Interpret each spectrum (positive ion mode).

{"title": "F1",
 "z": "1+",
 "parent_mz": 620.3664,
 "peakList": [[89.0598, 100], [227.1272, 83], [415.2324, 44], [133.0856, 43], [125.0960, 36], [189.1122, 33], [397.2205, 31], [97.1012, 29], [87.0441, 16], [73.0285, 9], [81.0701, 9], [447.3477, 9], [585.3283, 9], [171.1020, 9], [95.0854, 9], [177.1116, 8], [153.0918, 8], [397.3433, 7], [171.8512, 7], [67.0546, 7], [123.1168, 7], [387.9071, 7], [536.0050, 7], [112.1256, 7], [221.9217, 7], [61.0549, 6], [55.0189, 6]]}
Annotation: Fragments with one fitting formula: 171.1020 C9H15O3+, 133.0856 C6H13O3+, 125.0960 C8H13O+, 123.1168 C9H15+, 97.1012 C7H13+, 95.0854 C7H11+, 89.0598 C4H9O2+, 87.0441 C4H7O2+, 81.0701 C6H9+, 73.0285 C3H5O2+, 67.0546 C5H7+. Formula candidates: C29H55N3O9P+ (score 0.26, explains 97%); C30H54NO12+ (score 0.10, explains 91%). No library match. Retention 336 s.

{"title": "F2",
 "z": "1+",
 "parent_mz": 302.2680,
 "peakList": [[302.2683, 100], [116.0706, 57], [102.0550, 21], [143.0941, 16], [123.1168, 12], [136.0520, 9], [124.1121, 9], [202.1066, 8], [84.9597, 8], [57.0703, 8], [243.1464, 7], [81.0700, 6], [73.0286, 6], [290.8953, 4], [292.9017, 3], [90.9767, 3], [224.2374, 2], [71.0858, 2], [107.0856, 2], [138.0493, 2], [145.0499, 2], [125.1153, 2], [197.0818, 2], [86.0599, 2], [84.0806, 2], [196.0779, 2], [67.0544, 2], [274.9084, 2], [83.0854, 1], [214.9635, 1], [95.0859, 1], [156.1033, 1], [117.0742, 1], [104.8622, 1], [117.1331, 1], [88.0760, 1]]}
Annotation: Tentatively the lipid Cer 17:0;O2 (C17H35NO3, [M+H]+). A better scan would help confirm this. Retention 336 s.
Annotated peaks: 57.0703: C4H9+; 71.0858: C5H11+; 73.0286: C3H5O2+; 81.0700: C6H9+; 102.0550: C4H8NO2+; 116.0706: C5H10NO2+ loss of C12H26O; 123.1168: C9H15+ loss of C8H21NO3; 124.1121: C8H14N+ loss of C9H22O3; 224.2374: C15H30N+ loss of C2H6O3; 302.2683: C17H36NO3+ precursor

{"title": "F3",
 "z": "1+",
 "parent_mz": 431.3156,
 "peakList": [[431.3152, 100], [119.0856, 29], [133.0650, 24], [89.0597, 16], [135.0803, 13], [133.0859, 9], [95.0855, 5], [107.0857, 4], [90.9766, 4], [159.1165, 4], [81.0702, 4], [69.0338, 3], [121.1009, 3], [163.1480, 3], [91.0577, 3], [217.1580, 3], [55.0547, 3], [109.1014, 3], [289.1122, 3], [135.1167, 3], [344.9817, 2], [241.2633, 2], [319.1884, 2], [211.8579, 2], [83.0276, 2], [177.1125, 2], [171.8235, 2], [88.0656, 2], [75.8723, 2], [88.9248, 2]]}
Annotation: Best ion formula, uncertain: C27H43O4+. Retention 337 s.
Annotated peaks: 55.0547: C4H7+; 69.0338: C4H5O+; 81.0702: C6H9+; 95.0855: C7H11+; 107.0857: C8H11+; 109.1014: C8H13+; 119.0856: C9H11+; 121.1009: C9H13+; 133.0650: C9H9O+; 135.0803: C9H11O+; 135.1167: C10H15+; 159.1165: C12H15+; 163.1480: C12H19+; 217.1580: C15H21O+; 431.3152: C27H43O4+ precursor

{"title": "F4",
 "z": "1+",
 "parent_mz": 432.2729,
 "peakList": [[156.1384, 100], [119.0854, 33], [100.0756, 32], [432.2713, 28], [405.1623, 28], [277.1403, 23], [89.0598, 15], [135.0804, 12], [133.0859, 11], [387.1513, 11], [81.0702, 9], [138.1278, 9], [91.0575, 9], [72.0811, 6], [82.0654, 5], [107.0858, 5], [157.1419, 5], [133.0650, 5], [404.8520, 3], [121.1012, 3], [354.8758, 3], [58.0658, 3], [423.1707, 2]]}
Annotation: Tentatively the lipid CAR 16:3;O (C23H39NO5, [M+Na]+). This ion alone may not settle the call. Retention 341 s.
Annotated peaks: 72.0811: C4H10N+; 81.0702: C6H9+; 82.0654: C5H8N+; 100.0756: C5H10NO+; 107.0858: C8H11+; 119.0854: C9H11+; 133.0650: C9H9O+; 135.0804: C9H11O+; 138.1278: C9H16N+; 156.1384: C9H18NO+; 277.1403: C14H22NaO4+ loss of C9H17NO; 432.2713: C23H39NNaO5+ precursor

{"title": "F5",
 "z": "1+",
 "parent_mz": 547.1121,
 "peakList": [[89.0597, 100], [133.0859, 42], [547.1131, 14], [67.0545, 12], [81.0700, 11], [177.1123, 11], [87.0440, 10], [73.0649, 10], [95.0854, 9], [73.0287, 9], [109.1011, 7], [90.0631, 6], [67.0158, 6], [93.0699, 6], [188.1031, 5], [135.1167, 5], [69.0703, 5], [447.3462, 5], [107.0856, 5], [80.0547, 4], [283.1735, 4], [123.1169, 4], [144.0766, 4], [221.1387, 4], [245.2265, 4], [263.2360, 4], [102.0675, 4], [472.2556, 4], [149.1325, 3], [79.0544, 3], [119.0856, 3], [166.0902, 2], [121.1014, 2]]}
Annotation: Fragments with one fitting formula: 133.0859 C6H13O3+, 109.1011 C8H13+, 95.0854 C7H11+, 93.0699 C7H9+, 89.0597 C4H9O2+, 87.0440 C4H7O2+, 81.0700 C6H9+, 73.0649 C4H9O+, 73.0287 C3H5O2+, 67.0545 C5H7+. Formula candidates: C22H27O14S+ (score 0.39, explains 82%); C18H27O19+ (score 0.16, explains 79%). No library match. Retention 344 s.

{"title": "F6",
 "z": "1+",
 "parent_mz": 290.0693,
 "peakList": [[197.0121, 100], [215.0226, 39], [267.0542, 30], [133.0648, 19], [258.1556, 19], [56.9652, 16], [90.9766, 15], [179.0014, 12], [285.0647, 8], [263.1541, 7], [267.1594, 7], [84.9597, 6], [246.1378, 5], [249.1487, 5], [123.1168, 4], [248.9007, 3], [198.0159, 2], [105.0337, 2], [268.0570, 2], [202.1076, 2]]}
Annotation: Reads as calcium adduct ion (CaC13H16NO4+). Retention 345 s.

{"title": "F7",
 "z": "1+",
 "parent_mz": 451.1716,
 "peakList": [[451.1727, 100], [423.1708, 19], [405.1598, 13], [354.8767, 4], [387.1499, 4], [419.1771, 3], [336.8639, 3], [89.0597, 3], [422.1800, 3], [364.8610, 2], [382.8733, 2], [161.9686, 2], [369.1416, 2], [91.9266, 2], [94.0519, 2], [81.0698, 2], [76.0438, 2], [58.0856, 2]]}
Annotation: Best ion formula, uncertain: C24H28NaO7+. This ion alone may not settle the call. Retention 349 s.

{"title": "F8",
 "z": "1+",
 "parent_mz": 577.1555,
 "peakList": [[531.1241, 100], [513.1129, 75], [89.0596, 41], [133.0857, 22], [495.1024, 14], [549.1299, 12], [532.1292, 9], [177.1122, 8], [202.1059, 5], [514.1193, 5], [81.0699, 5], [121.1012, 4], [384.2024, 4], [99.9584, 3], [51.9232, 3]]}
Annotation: Fragments with one fitting formula: 133.0857 C6H13O3+, 89.0596 C4H9O2+. Formula: undetermined. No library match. Retention 354 s.

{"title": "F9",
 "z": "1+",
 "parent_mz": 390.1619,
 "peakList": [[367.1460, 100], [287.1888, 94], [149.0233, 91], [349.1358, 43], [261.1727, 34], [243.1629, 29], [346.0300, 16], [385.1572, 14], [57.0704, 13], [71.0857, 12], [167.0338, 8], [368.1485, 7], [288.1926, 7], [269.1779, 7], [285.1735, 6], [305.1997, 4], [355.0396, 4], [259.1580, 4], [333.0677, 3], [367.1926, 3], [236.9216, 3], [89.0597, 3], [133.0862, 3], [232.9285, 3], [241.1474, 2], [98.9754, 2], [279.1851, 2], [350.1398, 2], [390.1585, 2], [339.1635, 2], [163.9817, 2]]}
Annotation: Fragments with one fitting formula: 71.0857 C5H11+, 57.0704 C4H9+. Formula: undetermined. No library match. Retention 355 s.

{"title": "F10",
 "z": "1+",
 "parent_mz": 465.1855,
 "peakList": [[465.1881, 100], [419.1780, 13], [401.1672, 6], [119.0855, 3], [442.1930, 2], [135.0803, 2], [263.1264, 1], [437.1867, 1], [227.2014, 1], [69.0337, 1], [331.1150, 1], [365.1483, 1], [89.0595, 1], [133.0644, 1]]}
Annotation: Fragments with one fitting formula: 135.0803 C9H11O+, 119.0855 C9H11+, 69.0337 C4H5O+. Formula candidates: C26H29N2O4S+ (score 0.12, explains 80%). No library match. Retention 361 s.

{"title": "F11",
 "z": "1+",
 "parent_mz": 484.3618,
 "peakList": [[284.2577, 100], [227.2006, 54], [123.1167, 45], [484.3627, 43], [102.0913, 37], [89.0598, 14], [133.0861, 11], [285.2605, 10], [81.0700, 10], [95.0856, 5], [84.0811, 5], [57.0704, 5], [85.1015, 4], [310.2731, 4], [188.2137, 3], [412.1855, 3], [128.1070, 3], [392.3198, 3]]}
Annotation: Fragments with one fitting formula: 133.0861 C6H13O3+, 123.1167 C9H15+, 102.0913 C5H12NO+, 95.0856 C7H11+, 89.0598 C4H9O2+, 81.0700 C6H9+. Formula candidates: C27H50NO6+ (score 0.45, explains 87%). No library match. Retention 362 s.

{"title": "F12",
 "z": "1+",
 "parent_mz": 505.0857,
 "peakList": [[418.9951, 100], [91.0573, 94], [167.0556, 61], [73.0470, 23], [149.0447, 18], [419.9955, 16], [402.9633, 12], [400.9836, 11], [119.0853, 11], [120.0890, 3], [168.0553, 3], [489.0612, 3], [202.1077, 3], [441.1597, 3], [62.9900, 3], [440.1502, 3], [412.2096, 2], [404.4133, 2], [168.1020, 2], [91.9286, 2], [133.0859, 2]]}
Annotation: Fragments with one fitting formula: 149.0447 C5H9O5+, 119.0853 C9H11+. Formula: undetermined. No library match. Retention 363 s.

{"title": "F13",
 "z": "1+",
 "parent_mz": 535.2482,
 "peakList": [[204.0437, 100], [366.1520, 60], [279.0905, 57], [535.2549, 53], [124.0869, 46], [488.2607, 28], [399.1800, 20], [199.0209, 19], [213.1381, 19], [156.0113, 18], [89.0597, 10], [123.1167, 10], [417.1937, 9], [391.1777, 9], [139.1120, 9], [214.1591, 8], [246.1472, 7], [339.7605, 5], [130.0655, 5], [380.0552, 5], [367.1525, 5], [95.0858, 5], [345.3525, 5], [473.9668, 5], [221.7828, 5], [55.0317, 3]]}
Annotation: Fragments with one fitting formula: 139.1120 C9H15O+, 130.0655 C9H8N+, 124.0869 C6H10N3+, 123.1167 C9H15+, 95.0858 C7H11+, 89.0597 C4H9O2+. Formula: undetermined. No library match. Retention 365 s.

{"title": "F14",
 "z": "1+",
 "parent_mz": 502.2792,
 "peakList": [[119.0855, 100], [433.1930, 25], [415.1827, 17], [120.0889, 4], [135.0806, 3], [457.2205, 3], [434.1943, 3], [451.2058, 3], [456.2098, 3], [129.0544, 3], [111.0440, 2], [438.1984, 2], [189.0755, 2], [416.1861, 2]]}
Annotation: Fragments with one fitting formula: 119.0855 C9H11+. Formula candidates: C28H40NO7+ (score 0.24, explains 51%). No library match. Retention 366 s.

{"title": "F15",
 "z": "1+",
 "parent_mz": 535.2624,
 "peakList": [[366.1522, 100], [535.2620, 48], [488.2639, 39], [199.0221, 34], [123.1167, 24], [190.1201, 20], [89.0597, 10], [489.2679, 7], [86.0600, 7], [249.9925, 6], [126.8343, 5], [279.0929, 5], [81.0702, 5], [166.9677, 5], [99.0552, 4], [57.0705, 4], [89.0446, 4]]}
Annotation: Fragments with one fitting formula: 123.1167 C9H15+, 89.0597 C4H9O2+, 86.0600 C4H8NO+. Formula: undetermined. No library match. Retention 366 s.

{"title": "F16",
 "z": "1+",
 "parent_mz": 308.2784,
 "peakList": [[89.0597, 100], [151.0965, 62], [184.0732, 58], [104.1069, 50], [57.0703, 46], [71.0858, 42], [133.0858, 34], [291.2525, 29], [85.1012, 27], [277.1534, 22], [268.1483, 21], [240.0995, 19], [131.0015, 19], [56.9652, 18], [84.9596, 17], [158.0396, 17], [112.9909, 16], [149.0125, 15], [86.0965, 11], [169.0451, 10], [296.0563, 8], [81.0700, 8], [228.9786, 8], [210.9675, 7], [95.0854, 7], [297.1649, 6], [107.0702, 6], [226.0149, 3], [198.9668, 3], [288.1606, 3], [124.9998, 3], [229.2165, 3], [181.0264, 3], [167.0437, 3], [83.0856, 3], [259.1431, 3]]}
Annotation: Precursor loses NH3 to 291.2525. Fragments with one fitting formula: 151.0965 C6H15O4+, 107.0702 C4H11O3+, 104.1069 C5H14NO+, 95.0854 C7H11+, 89.0597 C4H9O2+, 86.0965 C5H12N+, 85.1012 C6H13+, 81.0700 C6H9+, 71.0858 C5H11+, 57.0703 C4H9+. Formula: undetermined. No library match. Retention 374 s.

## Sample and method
Acquired on: Q Exactive
Study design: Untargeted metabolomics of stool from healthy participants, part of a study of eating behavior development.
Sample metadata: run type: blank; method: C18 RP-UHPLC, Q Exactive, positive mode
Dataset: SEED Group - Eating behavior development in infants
